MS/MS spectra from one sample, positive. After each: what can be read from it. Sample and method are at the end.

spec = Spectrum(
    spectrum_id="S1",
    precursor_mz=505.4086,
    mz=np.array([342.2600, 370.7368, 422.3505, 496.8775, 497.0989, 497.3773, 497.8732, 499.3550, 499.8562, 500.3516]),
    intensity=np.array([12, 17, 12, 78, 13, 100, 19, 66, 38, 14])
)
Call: Best ion formula, uncertain: C28H57O7+. Another ion of the same compound would help confirm this. Some main peaks are unassigned, so the spectrum may be mixed. Observed at 8.4 min.

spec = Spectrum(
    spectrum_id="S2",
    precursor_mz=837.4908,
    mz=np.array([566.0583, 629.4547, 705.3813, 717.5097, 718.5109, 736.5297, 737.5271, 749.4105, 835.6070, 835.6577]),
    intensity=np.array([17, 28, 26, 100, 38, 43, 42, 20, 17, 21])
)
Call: Best ion formula, uncertain: C45H71O14+. What was isolated is the M+2 isotope of that ion. Observed at 8.4 min.

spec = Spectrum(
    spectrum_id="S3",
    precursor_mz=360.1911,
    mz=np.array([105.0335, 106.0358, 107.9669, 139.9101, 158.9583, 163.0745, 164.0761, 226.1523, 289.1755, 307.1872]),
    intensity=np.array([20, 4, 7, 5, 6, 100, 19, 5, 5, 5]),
    ann=["C7H5O+", "", "", "", "", "C10H11O2+", "", "C11H20N3O2+", "C18H25O3+", ""]
)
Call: Best ion formula, uncertain: C19H26N3O4+. Another ion of the same compound would help confirm this. Observed at 9.7 min.

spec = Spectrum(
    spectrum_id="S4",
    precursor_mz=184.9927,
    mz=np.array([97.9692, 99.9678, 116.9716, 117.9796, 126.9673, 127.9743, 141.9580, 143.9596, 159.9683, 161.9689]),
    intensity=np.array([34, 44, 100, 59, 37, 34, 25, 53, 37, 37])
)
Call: Likely inorganic or metal-containing ion. Observed at 9.9 min.

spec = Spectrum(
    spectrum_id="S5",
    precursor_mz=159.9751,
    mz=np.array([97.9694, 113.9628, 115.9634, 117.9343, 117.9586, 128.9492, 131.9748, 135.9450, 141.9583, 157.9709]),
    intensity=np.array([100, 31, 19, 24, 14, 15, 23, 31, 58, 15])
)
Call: Likely inorganic or metal-containing ion. Observed at 10.0 min.

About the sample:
Source: Homo sapiens
Acquired on: maXis
Material: skin swab
Data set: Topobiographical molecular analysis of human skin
